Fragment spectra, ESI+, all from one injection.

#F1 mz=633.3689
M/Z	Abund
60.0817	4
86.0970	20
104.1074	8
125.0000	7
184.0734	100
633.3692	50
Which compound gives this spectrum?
Low-mass fragments fit 104.1074 C5H14NO+, 86.0970 C5H12N+. Elutes at 695 s.

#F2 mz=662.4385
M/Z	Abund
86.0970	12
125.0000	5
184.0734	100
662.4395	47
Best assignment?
Likely the lipid PS O-28:2 (C34H64NO9P, [M+H]+). Elutes at 696 s.

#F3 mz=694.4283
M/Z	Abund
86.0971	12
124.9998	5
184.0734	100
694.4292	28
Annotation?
Low-mass fragments fit 86.0971 C5H12N+. Formula candidates: C34H65NO11P+, score 0.65; C39H61NNaO8+, score 0.09. If right, neutral C34H64NO11P, [M+H]+. Elutes at 699 s.

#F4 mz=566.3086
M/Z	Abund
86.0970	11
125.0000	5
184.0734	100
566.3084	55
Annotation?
Low-mass fragments fit 86.0970 C5H12N+. Formula candidates: C31H45NNaO7+, score 0.37. Elutes at 700 s.

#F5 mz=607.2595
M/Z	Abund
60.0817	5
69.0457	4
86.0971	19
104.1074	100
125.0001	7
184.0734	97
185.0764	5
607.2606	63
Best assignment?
Low-mass fragments fit 104.1074 C5H14NO+, 86.0971 C5H12N+. Commonly read as 104.1074 (choline), though other structures fit. Elutes at 701 s.

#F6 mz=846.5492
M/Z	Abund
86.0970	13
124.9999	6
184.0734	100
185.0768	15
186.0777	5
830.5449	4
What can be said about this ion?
A weak lead: PC 36:4;O4, C44H80NO12P, [M+H]+. Elutes at 704 s.

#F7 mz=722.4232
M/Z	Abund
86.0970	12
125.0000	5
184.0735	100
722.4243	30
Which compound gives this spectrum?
Low-mass fragments fit 86.0970 C5H12N+. Formula candidates: C35H65NO12P+, score 0.87. If right, neutral C35H64NO12P, [M+H]+. Elutes at 704 s.

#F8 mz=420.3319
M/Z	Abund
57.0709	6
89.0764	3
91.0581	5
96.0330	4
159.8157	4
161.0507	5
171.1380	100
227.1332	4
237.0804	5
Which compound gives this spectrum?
Main product ions: 171.1380 C10H19O2+, 57.0709 C4H9+. Tentatively Triethylene glycol bis(2-ethylhexanoate), CCCCC(CC)C(=O)OCCOCCOCCOC(=O)C(CC)CCCC or a related isomer (C22H42O6, [M+NH4]+). Elutes at 704 s.
Structure candidates for C22H42O6 [M+NH4]+, most likely first: Triethylene glycol bis(2-ethylhexanoate), CCCCC(CC)C(=O)OCCOCCOCCOC(=O)C(CC)CCCC: 0.20; 2-[2-[2-(2-ethylhexanoyloxy)ethoxy]ethoxy]ethyl octanoate, CCCCCCCC(=O)OCCOCCOCCOC(=O)C(CC)CCCC: 0.06; other: 0.74

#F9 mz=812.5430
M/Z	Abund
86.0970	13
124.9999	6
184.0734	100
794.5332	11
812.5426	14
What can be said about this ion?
Assigned ions: 794.5332 C44H77NO9P+, 86.0970 C5H12N+. C44H79NO10P+; most likely C44H78NO10P as [M+H]+. No structure assigned. Likely class: Glycerophospholipids. Elutes at 709 s.

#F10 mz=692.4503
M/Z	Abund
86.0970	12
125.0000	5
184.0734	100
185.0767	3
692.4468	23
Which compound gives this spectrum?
Ion formula probably C35H67NO10P+. Elutes at 709 s.

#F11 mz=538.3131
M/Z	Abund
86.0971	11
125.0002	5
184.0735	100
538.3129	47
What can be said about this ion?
A weak lead: PC 17:1;O, C25H48NO9P, [M+H]+. Elutes at 710 s.

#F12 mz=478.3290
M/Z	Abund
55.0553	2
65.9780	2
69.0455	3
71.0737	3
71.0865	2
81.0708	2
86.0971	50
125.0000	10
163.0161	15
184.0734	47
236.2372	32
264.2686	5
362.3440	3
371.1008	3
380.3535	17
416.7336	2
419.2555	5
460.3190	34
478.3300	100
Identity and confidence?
Neutral losses: H3PO4 to 380.3535. Main product ions: 460.3190 C24H47NO5P+, 380.3535 C24H46NO2+, 264.2686 C18H34N+, 163.0161 C5H8O4P+, 86.0971 C5H12N+, 71.0865 C5H11+. A weak lead: CerP 24:1;O2, C24H48NO6P, [M+H]+. Elutes at 711 s.

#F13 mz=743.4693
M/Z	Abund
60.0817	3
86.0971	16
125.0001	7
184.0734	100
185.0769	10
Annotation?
A weak lead: PS 33:4, C39H68NO10P, [M+H]+. The selected precursor is its M+1 isotope peak. Elutes at 712 s.

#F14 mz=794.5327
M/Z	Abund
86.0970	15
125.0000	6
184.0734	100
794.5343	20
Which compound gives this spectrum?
Likely the lipid PC 36:6;O (C44H76NO9P, [M+H]+). Elutes at 714 s.

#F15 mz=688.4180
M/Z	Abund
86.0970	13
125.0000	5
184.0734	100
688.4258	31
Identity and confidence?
C35H63NO10P+; most likely C35H62NO10P as [M+H]+. No structure assigned. Elutes at 714 s.

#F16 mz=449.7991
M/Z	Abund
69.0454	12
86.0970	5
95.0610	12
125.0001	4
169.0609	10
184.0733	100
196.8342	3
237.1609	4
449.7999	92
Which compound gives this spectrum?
Low-mass fragments fit 169.0609 C7H9N2O3+, 95.0610 C5H7N2+, 86.0970 C5H12N+, 69.0454 C3H5N2+. Elutes at 715 s.

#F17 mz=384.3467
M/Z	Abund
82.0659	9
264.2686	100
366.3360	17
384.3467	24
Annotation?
A weak lead: Cer 23:1;O2, C23H45NO3, [M+H]+. Elutes at 716 s.

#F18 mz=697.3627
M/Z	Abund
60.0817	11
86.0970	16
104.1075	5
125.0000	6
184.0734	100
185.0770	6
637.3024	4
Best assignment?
Low-mass fragments fit 86.0970 C5H12N+, 60.0817 C3H10N+. Elutes at 716 s.

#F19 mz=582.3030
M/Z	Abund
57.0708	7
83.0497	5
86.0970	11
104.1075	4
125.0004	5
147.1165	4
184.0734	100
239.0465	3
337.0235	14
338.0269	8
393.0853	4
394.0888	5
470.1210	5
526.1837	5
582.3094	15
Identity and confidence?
Low-mass fragments fit 86.0970 C5H12N+, 83.0497 C5H7O+. Elutes at 718 s.

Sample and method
Instrument: Q Exactive
Run type: standard
Material: lipid standard mix
Method: reverse phase LC, Q Exactive, positive mode
Data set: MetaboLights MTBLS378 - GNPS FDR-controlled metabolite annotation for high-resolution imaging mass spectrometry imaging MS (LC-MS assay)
